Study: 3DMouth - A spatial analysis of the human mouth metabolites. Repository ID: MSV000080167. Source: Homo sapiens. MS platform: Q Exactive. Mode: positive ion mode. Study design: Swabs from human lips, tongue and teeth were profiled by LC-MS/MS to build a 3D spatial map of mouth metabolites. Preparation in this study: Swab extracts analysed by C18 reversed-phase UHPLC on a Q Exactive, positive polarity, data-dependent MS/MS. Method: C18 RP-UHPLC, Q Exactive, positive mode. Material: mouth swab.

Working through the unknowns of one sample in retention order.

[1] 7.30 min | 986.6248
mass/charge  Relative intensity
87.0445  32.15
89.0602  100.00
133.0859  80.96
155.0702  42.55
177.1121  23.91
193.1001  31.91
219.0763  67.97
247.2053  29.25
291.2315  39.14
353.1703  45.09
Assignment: Low-mass fragments fit 89.0602 C4H9O2+, 87.0445 C4H7O2+.

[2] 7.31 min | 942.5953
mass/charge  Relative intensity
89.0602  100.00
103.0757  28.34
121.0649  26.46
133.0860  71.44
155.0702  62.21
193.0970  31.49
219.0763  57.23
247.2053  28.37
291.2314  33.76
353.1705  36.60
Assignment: Low-mass fragments fit 89.0602 C4H9O2+.

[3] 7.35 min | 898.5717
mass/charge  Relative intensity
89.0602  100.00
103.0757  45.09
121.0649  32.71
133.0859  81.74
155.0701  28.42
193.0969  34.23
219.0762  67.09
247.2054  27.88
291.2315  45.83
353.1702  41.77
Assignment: Low-mass fragments fit 89.0602 C4H9O2+.
